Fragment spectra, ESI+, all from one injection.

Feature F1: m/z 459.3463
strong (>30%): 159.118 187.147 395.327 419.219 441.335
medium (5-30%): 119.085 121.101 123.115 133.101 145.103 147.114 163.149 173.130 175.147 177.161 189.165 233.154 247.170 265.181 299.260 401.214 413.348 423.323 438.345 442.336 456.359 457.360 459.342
Ion C29H47O4+, likely [M+H]+ of C29H46O4; structure open. Observed at 6.9 min.

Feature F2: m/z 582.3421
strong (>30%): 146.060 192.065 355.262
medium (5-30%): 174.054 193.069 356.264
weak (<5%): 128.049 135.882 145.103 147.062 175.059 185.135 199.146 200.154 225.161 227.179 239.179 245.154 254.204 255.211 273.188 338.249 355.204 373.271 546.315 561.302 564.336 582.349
Formula: undetermined. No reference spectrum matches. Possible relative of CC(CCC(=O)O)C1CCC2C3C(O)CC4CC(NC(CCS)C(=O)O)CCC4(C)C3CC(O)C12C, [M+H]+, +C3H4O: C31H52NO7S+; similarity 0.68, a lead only. Observed at 7.0 min.

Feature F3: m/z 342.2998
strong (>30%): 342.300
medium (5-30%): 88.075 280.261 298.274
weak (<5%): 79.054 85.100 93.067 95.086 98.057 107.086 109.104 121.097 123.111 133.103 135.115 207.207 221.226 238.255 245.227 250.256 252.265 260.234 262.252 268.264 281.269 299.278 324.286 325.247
Ion C20H40NO3+, likely [M+H]+ of C20H39NO3; structure open. (p = 0.85). Observed at 6.9 min.
Assigned peaks: 342.300 C20H40NO3+ (precursor); 298.274 C18H36NO2+ (C2H4O lost); 280.261 C18H34NO+ (C2H6O2 lost); 95.086 C7H11+; 88.075 C4H10NO+
Chance of each structure for C20H39NO3 [M+H]+: 4-(2-aminoethyl)-2-(1-hydroxyethyl)hexadec-9-enoic acid, CCCCCCC=CCCCCC(CCN)CC(C(=O)O)C(C)O 7%; CCCCCCC=CCCCC(CCC(C(=O)O)C(C)O)CNC 5%; something else 88%

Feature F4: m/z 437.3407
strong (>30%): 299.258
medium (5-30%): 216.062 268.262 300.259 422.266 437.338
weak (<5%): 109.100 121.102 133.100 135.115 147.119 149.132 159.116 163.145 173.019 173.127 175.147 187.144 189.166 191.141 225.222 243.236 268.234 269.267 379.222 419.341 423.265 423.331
Tentative formulas, best first: C22H49N2O4S+ (score 0.16, explains 52%). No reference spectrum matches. Observed at 7.0 min.

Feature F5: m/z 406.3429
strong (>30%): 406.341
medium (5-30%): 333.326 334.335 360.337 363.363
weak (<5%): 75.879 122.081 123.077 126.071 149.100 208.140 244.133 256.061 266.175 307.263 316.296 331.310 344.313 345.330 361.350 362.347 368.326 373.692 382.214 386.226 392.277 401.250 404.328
Ion formula C24H44N3O2+; adduct and structure open. A better scan would help confirm this. Observed at 7.0 min.

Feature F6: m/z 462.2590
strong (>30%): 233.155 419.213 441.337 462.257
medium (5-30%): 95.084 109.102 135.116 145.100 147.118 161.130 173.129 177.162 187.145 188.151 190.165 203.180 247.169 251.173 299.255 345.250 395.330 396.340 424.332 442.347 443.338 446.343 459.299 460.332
Tentative composition C24H36N3O6+. Observed at 7.0 min.

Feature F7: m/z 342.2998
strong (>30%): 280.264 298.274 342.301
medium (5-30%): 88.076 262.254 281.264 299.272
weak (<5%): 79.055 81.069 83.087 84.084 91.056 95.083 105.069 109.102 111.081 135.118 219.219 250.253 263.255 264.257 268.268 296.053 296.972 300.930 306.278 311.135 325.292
Ion formula C20H40NO3+; adduct and structure open. A better scan would help confirm this. (p = 0.92). Observed at 6.9 min.
Assigned peaks: 342.301 C20H40NO3+ (precursor); 306.278 C20H36NO+ (2 H2O lost); 298.274 C18H36NO2+ (C2H4O lost); 250.253 C17H32N+ (C3H8O3 lost); 109.102 C8H13+; 105.069 C8H9+; 88.076 C4H10NO+; 81.069 C6H9+

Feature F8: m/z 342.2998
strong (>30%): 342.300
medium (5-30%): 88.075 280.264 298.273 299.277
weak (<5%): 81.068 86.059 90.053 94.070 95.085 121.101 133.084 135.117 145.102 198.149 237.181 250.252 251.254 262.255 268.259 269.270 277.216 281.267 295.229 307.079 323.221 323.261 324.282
Ion formula C20H40NO3+; adduct and structure open. A better scan would help confirm this. (p = 0.92). Observed at 7.0 min.
Assigned peaks: 342.300 C20H40NO3+ (precursor); 298.273 C18H36NO2+ (C2H4O lost); 250.252 C17H32N+ (C3H8O3 lost); 95.085 C7H11+; 88.075 C4H10NO+

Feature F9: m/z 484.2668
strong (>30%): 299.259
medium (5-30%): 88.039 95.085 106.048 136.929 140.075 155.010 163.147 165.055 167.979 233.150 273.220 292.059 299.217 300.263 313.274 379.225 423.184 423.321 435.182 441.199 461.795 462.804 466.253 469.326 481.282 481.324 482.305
Tentative composition C21H43NO9P+. Observed at 7.0 min.

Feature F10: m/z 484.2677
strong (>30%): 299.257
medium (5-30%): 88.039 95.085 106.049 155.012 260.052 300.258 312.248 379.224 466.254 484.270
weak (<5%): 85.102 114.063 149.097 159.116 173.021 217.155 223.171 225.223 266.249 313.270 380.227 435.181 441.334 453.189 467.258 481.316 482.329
Tentatively the lipid LPS 15:0 (C21H42NO9P, [M+H]+). (p = 0.53). Observed at 7.0 min.
Assigned peaks: 484.270 C21H43NO9P+ (precursor); 466.254 C21H41NO8P+ (H2O lost); 379.224 C18H36O6P+ (C3H7NO3 lost); 299.257 C18H35O3+ (C3H8NO6P lost); 260.052 C6H15NO8P+; 173.021 C3H10O6P+; 106.049 C3H8NO3+; 95.085 C7H11+; 88.039 C3H6NO2+

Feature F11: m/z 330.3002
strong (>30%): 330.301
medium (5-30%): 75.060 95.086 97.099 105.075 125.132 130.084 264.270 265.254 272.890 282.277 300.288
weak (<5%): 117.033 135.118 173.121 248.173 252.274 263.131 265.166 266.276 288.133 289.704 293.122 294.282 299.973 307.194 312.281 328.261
Precursor loses CH2O to 300.288. Fragments with one fitting formula: 125.132 C9H17+, 95.086 C7H11+. Formula: undetermined. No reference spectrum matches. Observed at 7.1 min.

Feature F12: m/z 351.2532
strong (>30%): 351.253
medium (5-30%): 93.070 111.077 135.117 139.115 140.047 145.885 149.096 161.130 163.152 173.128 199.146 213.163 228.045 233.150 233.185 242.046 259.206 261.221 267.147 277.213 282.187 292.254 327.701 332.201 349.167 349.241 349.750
Tentative composition C21H35O4+. Much of the strong signal is not assigned to this ion. Observed at 7.0 min.

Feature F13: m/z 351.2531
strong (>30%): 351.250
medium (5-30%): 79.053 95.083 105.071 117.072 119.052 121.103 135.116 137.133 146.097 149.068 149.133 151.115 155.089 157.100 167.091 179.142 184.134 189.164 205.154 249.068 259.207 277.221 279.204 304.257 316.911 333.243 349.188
Tentative composition C21H35O4+. Observed at 7.1 min.

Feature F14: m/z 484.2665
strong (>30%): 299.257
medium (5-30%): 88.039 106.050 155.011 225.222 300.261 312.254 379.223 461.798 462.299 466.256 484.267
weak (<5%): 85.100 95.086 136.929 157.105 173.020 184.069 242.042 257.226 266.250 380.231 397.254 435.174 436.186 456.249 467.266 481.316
Tentatively the lipid LPS 15:0 (C21H42NO9P, [M+H]+). (p = 0.52). Observed at 7.0 min.
Assigned peaks: 484.267 C21H43NO9P+ (precursor); 466.256 C21H41NO8P+ (H2O lost); 379.223 C18H36O6P+ (C3H7NO3 lost); 312.254 C18H34NO3+ (C3H9O6P lost); 299.257 C18H35O3+ (C3H8NO6P lost); 106.050 C3H8NO3+; 88.039 C3H6NO2+

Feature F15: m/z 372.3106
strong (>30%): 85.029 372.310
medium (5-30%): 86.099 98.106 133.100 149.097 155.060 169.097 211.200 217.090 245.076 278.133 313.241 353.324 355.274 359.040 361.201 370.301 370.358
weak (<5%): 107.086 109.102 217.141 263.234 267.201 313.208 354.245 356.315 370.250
Ion formula C21H42NO4+; adduct and structure open. A better scan would help confirm this. Observed at 7.0 min.

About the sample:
Organism: Mus musculus
MS platform: Bruker impact HD (Q-TOF)
Preparation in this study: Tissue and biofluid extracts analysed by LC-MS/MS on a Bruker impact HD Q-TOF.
Sample metadata: time: embryonic day 17.5
Study: Maternal and fetal metabolites during MIA (mouse) E17.5
Accession: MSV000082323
